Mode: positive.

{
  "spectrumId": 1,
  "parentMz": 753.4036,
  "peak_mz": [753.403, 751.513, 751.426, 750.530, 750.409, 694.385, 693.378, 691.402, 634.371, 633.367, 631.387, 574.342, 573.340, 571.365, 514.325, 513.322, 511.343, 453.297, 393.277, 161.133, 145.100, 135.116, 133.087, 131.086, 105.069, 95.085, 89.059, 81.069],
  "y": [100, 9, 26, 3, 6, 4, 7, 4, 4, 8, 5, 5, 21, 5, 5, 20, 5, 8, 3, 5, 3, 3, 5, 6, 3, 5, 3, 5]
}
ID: Losses from the precursor: C6H12O6 to 573.340. Low-mass fragments fit 145.100 C11H13+, 135.116 C10H15+, 105.069 C8H9+, 95.085 C7H11+, 89.059 C4H9O2+. Formula: undetermined. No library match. RT 5.8 min.

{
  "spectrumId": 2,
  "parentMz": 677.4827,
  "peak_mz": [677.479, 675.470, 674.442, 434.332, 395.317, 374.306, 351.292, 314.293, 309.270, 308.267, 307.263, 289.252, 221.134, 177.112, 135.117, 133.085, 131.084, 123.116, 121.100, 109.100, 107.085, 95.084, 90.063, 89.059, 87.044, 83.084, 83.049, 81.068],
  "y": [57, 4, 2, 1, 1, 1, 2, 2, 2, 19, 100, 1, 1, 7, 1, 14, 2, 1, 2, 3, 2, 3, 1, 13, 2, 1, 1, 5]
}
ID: Likely formula C34H70O11 ([M+Na]+, ion C34H70NaO11+). This ion alone may not settle the call. Confidence 0.76. RT 6.3 min.
Peak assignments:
89.059 C4H9O2+
133.085 C6H13O3+
307.263 C20H35O2+
677.479 precursor

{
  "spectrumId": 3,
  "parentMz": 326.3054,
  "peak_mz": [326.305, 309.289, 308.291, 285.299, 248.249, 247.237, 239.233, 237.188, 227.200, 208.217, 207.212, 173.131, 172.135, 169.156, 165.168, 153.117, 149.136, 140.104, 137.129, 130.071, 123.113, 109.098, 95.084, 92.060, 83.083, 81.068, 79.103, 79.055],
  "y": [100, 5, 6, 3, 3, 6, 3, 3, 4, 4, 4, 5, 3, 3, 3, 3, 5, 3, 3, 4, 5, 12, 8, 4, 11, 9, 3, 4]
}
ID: Composition C20H40NO2+; not identified further. RT 6.0 min.

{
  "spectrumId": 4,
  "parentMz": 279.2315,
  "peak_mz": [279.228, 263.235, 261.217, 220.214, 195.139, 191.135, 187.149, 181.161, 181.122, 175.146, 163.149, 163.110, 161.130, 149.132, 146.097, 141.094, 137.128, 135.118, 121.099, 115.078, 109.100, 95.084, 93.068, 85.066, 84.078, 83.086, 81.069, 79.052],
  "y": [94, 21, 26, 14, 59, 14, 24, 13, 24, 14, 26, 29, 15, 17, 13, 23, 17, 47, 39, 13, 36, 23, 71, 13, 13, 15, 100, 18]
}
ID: Low-mass fragments fit 149.132 C11H17+. Formula: undetermined. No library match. RT 6.1 min.

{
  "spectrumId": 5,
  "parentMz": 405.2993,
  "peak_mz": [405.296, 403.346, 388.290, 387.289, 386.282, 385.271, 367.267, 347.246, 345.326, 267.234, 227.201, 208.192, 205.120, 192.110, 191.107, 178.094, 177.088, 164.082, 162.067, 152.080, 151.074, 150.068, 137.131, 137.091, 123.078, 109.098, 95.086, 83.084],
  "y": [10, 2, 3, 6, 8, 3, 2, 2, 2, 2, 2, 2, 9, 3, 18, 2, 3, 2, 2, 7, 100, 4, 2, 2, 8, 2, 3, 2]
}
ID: Ranked ion formulas (unconfirmed): C25H41O4+ (score 0.72, explains 29%). Under C25H41O4+: fragments: 387.289 C25H39O3+, 151.074 C9H11O2+. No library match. RT 5.9 min.

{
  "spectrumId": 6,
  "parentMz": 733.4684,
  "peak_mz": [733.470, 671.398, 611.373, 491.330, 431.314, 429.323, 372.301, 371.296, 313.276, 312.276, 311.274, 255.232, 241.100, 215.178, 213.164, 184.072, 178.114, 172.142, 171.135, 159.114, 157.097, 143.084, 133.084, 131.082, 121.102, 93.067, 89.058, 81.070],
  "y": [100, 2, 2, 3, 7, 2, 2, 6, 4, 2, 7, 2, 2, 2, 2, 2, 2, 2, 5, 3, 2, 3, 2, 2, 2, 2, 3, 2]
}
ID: Low-mass fragments fit 143.084 C11H11+, 81.070 C6H9+. Formula: undetermined. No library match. RT 6.1 min.

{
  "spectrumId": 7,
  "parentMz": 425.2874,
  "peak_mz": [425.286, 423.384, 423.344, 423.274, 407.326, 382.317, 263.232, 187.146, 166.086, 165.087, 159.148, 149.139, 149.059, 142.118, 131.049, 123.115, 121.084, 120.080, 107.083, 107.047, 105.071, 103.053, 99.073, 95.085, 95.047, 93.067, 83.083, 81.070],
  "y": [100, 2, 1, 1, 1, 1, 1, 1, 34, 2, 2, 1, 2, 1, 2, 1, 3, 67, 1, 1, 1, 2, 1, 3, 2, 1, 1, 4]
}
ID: Low-mass fragments fit 166.086 C9H12NO2+, 120.080 C8H10N+, 81.070 C6H9+. Commonly read as 120.080 (phenylalanine immonium), though other structures fit. Formula: undetermined. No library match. RT 6.4 min.

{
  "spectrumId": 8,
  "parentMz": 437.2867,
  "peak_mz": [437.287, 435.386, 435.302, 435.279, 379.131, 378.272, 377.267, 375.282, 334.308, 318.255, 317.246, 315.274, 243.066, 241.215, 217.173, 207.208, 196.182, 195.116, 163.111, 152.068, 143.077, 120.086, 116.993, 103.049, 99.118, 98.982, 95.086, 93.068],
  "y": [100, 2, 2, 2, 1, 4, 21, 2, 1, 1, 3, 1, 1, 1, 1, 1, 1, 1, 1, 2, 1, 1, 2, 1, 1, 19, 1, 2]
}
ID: Ion formula probably C23H42NaO6+. This scan alone may not settle the call. Confidence 0.88. RT 6.3 min.
Peak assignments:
95.086 C7H11+
163.111 C11H15O+
195.116 C15H15+
241.215 C15H29O2+
317.246 C21H33O2+
377.267 C23H37O4+ loss of H5NaO2
437.287 precursor

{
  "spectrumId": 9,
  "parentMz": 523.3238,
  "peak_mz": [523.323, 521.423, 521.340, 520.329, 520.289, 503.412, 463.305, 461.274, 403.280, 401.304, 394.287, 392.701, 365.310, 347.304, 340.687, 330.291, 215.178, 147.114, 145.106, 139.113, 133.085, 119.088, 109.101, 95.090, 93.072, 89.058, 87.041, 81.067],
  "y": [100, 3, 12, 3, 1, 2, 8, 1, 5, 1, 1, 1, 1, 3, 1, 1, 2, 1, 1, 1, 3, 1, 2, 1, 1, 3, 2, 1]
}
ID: Ion formula probably C29H47O8+. This scan alone may not settle the call. RT 6.1 min.

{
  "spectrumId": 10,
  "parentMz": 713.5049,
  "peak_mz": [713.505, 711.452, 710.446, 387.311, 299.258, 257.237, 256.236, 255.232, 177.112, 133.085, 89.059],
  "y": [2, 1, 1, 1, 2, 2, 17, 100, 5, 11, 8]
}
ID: Composition C36H73O13+; not identified further. RT 5.9 min.

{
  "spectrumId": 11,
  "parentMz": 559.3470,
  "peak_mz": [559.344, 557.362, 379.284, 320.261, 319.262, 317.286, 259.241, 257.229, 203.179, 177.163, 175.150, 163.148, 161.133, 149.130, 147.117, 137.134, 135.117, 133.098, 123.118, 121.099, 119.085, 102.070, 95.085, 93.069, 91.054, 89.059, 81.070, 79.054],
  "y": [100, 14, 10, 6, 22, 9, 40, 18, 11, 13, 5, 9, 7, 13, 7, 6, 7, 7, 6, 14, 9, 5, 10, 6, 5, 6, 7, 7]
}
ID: Low-mass fragments fit 163.148 C12H19+, 119.085 C9H11+, 95.085 C7H11+, 93.069 C7H9+, 91.054 C7H7+, 89.059 C4H9O2+, 81.070 C6H9+, 79.054 C6H7+. Formula: undetermined. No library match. RT 5.8 min.

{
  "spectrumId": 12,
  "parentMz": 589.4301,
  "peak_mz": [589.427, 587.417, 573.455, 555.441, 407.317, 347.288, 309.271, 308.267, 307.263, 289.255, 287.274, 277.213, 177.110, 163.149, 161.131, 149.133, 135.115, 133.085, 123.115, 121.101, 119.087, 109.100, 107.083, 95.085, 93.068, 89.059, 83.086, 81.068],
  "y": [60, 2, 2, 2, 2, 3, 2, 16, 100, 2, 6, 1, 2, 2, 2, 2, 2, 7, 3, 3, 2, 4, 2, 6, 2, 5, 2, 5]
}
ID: Ion formula probably C30H62NaO9+. This ion alone may not settle the call. Confidence 0.72. RT 6.4 min.
Peak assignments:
89.059 C4H9O2+
95.085 C7H11+
133.085 C6H13O3+
307.263 C20H35O2+
589.427 precursor

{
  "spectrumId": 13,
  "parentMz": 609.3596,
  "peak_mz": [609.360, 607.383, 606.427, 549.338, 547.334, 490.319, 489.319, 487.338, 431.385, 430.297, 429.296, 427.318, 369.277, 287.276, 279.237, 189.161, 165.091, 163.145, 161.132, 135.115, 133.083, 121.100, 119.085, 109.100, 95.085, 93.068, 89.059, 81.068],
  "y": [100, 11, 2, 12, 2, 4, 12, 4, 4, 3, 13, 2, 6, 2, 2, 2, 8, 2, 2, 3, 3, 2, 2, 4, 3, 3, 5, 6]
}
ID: Low-mass fragments fit 165.091 C10H13O2+, 161.132 C12H17+, 121.100 C9H13+, 119.085 C9H11+, 95.085 C7H11+. Formula: undetermined. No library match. RT 6.1 min.

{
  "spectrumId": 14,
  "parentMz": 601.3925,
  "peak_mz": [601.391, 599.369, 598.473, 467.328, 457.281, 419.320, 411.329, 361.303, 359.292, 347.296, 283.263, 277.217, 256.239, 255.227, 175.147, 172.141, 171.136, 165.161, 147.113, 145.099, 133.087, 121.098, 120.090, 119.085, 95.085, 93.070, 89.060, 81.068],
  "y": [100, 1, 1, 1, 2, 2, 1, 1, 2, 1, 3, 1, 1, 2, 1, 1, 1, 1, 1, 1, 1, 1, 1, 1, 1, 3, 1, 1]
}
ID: Composition C30H58NaO10+; not identified further. This scan alone may not settle the call. RT 6.3 min.

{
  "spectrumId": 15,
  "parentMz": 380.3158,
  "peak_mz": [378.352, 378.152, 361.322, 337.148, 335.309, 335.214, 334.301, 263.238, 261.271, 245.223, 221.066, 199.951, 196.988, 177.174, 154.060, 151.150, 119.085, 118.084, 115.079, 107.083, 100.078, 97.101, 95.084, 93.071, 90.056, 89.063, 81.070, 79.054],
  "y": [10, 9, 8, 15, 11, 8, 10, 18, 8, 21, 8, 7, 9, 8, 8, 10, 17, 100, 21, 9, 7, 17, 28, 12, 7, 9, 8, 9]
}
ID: Composition C23H42NO3+; not identified further. Much of the strong signal is not assigned to this ion. RT 6.2 min.

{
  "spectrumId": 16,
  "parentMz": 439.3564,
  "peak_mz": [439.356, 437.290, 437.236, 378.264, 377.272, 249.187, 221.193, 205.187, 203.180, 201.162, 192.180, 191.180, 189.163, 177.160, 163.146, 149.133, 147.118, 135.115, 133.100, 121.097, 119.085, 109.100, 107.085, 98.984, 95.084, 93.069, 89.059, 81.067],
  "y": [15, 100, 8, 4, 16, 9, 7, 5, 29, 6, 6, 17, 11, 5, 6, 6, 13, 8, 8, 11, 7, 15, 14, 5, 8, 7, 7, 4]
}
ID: Composition C30H47O2+; not identified further. This scan alone may not settle the call. RT 6.2 min.

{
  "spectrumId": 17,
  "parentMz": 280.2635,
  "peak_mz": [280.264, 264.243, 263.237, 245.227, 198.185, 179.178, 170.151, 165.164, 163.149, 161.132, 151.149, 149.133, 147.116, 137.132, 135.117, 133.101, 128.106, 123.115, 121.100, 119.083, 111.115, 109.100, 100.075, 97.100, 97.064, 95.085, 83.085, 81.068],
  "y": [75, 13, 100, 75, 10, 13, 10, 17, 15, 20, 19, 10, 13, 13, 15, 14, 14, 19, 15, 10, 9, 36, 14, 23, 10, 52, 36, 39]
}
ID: Composition C18H34NO+; not identified further. RT 5.8 min.

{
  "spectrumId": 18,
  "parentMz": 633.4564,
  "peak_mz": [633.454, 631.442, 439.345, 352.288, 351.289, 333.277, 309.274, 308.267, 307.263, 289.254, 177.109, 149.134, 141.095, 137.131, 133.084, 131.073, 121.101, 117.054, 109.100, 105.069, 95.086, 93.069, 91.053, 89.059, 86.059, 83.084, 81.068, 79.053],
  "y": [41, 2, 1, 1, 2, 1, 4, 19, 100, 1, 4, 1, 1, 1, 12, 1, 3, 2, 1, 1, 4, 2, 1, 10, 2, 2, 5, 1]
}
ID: Ion formula probably C32H66NaO10+. This ion alone may not settle the call. Confidence 0.61. RT 6.4 min.
Peak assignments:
89.059 C4H9O2+
307.263 C20H35O2+
633.454 precursor

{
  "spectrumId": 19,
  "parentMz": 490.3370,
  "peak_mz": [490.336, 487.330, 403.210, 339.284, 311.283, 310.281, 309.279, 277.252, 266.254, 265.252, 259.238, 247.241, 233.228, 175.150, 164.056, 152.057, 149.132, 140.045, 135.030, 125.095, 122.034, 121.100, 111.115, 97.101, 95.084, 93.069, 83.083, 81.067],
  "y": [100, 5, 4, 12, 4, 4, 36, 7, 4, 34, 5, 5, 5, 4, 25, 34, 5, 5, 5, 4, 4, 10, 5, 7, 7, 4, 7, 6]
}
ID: Low-mass fragments fit 164.056 C6H6N5O+, 149.132 C11H17+, 140.045 C5H6N3O2+, 125.095 C8H13O+, 97.101 C7H13+, 93.069 C7H9+. Formula: undetermined. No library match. RT 6.1 min.

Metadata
Species: Homo sapiens
Acquired on: maXis
Preparation in this study: Fecal swabs extracted in 90% ethanol with sonication, dried and resuspended; reverse-phase C18 UHPLC with water/acetonitrile and 0.1% formic acid, Bruker Impact HD qTOF, data-dependent MS/MS.
Study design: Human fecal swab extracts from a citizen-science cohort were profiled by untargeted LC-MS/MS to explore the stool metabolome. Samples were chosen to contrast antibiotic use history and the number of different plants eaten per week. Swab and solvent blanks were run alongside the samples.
Material: feces (swab extract)
Extract: 90% ethanol
Dataset: AMG 500 09202016
Keywords: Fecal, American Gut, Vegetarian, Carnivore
